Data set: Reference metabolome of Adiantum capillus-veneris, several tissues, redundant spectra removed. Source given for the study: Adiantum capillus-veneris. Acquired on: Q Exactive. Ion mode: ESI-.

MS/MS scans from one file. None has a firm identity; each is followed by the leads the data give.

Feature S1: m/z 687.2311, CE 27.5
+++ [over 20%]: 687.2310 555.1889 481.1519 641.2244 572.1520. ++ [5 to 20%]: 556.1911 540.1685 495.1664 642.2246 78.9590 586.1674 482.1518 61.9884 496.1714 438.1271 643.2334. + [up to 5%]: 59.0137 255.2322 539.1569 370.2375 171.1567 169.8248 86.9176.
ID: Neutral losses: C5H8O4 to 555.1889. By mass alone: 59.0137 C2H3O2-.

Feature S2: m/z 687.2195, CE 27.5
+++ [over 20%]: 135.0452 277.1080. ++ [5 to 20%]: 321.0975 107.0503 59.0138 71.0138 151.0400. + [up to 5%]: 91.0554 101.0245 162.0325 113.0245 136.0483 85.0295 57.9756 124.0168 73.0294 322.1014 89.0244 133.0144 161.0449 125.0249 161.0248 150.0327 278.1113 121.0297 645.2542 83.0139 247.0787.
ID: By mass alone: 151.0400 C8H7O3-, 107.0503 C7H7O-, 71.0138 C3H3O2-, 59.0138 C2H3O2-.

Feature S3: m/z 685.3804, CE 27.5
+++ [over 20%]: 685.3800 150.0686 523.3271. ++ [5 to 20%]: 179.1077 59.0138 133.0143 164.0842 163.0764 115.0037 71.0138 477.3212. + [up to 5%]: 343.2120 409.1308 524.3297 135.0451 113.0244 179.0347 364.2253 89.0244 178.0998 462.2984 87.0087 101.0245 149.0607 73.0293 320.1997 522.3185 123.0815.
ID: Tentative composition C35H57O13-. (p = 0.81).
Assigned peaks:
- 685.3800 precursor
- 179.1077 C11H15O2-
- 179.0347 C9H7O4-
- 164.0842 C10H12O2-•
- 163.0764 C10H11O2-
- 150.0686 C9H10O2-•
- 149.0607 C9H9O2-
- 135.0451 C8H7O2-
- 133.0143 C4H5O5-
- 123.0815 C8H11O-
- 115.0037 C4H3O4-
- 113.0244 C5H5O3-
- 101.0245 C4H5O3-
- 89.0244 C3H5O3-
- 87.0087 C3H3O3-
- 73.0293 C3H5O2-
- 71.0138 C3H3O2-
- 59.0138 C2H3O2-

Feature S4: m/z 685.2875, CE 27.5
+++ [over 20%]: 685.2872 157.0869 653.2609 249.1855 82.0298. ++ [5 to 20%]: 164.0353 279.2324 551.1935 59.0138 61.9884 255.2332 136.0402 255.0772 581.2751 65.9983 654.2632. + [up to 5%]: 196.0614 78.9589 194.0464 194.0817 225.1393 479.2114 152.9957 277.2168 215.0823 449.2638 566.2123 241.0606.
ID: By mass alone: 164.0353 C8H6NO3-, 136.0402 C7H6NO2-, 82.0298 C4H4NO-, 59.0138 C2H3O2-.

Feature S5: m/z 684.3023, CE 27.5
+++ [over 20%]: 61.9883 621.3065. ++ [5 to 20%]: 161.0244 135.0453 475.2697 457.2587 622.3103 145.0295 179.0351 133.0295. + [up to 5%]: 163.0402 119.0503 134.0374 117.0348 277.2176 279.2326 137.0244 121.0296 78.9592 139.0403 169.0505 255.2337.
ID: Formula candidates: C29H51NO15P-, score 0.22.

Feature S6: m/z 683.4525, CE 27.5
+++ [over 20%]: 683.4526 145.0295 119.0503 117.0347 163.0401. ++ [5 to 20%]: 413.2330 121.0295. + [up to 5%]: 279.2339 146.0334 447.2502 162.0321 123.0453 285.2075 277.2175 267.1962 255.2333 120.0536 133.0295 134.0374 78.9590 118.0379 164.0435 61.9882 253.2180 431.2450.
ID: Tentative composition C41H63O8-. (p = 0.86).
Assigned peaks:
- 683.4526 precursor
- 163.0401 C9H7O3-
- 145.0295 C9H5O2-
- 121.0295 C7H5O2-
- 119.0503 C8H7O-
- 117.0347 C8H5O-

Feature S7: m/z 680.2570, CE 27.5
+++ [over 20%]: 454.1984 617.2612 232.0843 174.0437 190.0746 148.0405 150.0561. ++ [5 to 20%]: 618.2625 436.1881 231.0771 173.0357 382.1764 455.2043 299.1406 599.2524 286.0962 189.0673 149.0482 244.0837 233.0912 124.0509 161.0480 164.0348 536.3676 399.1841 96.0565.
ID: By mass alone: 173.0357 C9H5N2O2-, 150.0561 C8H8NO2-, 96.0565 C4H6N3-.

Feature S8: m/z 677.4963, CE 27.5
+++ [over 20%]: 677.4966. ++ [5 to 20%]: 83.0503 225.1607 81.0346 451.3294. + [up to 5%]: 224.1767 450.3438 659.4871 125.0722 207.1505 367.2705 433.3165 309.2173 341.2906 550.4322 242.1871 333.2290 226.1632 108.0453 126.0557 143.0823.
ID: Tentative composition C36H65N6O6-. (p = 0.81).
Assigned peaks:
- 677.4966 precursor
- 659.4871 C36H63N6O5- (loss of H2O)
- 451.3294 C24H43N4O4-
- 225.1607 C12H21N2O2-
- 224.1767 C12H22N3O-
- 207.1505 C12H19N2O-
- 125.0722 C6H9N2O-
- 83.0503 C5H7O-
- 81.0346 C5H5O-

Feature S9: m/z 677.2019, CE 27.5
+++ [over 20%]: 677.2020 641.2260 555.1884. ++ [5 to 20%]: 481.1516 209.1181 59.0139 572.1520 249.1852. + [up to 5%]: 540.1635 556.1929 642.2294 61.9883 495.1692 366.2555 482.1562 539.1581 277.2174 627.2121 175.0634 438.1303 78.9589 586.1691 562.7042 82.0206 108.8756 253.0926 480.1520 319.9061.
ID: Neutral losses: HCl to 641.2260. By mass alone: 59.0139 C2H3O2-.

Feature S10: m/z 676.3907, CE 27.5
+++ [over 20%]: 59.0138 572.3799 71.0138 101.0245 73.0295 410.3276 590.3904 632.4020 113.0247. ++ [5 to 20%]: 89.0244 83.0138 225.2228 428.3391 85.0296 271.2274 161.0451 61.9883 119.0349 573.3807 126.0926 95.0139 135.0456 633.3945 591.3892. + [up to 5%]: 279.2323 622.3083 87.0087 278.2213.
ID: Tentative composition C33H58NO13-. (p = 0.59).
Assigned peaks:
- 632.4020 C32H58NO11- (loss of CO2)
- 428.3391 C24H46NO5-
- 410.3276 C24H44NO4-
- 225.2228 C15H29O-
- 161.0451 C6H9O5-
- 135.0456 C8H7O2-
- 126.0926 C7H12NO-
- 119.0349 C4H7O4-
- 113.0247 C5H5O3-
- 101.0245 C4H5O3-
- 95.0139 C5H3O2-
- 89.0244 C3H5O3-
- 87.0087 C3H3O3-
- 85.0296 C4H5O2-
- 83.0138 C4H3O2-
- 73.0295 C3H5O2-
- 71.0138 C3H3O2-
- 59.0138 C2H3O2-

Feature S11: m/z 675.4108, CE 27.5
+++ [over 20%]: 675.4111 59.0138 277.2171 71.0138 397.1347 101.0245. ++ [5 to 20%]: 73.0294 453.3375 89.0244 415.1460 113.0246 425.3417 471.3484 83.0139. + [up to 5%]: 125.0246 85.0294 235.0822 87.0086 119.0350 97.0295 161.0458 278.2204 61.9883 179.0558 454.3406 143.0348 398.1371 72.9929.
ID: Tentative composition C38H59O10-. (p = 0.83).
Assigned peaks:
- 675.4111 precursor
- 471.3484 C30H47O4-
- 453.3375 C30H45O3-
- 277.2171 C18H29O2-
- 235.0822 C9H15O7-
- 179.0558 C6H11O6-
- 161.0458 C6H9O5-
- 143.0348 C6H7O4-
- 125.0246 C6H5O3-
- 119.0350 C4H7O4-
- 113.0246 C5H5O3-
- 101.0245 C4H5O3-
- 97.0295 C5H5O2-
- 89.0244 C3H5O3-
- 87.0086 C3H3O3-
- 85.0294 C4H5O2-
- 83.0139 C4H3O2-
- 73.0294 C3H5O2-
- 72.9929 C2HO3-
- 71.0138 C3H3O2-
- 59.0138 C2H3O2-

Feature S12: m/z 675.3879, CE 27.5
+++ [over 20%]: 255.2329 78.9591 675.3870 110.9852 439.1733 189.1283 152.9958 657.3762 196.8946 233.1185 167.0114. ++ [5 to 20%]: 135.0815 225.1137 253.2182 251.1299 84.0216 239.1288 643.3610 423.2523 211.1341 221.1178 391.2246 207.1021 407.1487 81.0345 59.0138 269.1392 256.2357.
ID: By mass alone: 135.0815 C9H11O-, 81.0345 C5H5O-, 59.0138 C2H3O2-.

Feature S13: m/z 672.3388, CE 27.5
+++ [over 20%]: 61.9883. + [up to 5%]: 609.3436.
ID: Tentative composition C36H50NO11-. (p = 0.52)

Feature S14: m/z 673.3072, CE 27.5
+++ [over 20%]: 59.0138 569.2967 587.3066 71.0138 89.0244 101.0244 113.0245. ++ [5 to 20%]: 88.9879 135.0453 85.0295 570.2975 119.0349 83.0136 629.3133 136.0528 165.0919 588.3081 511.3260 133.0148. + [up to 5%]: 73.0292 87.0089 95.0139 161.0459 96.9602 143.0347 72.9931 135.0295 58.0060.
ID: Likely formula C32H50O15 ([M-H]-, ion C32H49O15-). (p = 0.80).
Assigned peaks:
- 569.2967 C29H45O11-
- 165.0919 C10H13O2-
- 161.0459 C6H9O5-
- 135.0453 C8H7O2-
- 133.0148 C4H5O5-
- 119.0349 C4H7O4-
- 113.0245 C5H5O3-
- 101.0244 C4H5O3-
- 95.0139 C5H3O2-
- 89.0244 C3H5O3-
- 88.9879 C2HO4-
- 87.0089 C3H3O3-
- 85.0295 C4H5O2-
- 83.0136 C4H3O2-
- 73.0292 C3H5O2-
- 71.0138 C3H3O2-
- 59.0138 C2H3O2-

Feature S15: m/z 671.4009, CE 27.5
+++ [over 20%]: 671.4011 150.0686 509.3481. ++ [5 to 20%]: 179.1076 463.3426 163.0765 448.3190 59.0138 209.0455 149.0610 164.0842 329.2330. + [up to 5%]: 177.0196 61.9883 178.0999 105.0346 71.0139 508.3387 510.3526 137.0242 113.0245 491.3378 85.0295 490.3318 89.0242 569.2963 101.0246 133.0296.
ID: Likely formula C35H60O12 ([M-H]-, ion C35H59O12-). (p = 0.87).
Assigned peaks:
- 671.4011 precursor
- 509.3481 C29H49O7-
- 491.3378 C29H47O6-
- 463.3426 C28H47O5-
- 209.0455 C10H9O5-
- 179.1076 C11H15O2-
- 177.0196 C9H5O4-
- 164.0842 C10H12O2-•
- 163.0765 C10H11O2-
- 150.0686 C9H10O2-•
- 149.0610 C9H9O2-
- 137.0242 C7H5O3-
- 113.0245 C5H5O3-
- 105.0346 C7H5O-
- 89.0242 C3H5O3-
- 85.0295 C4H5O2-
- 71.0139 C3H3O2-
- 59.0138 C2H3O2-
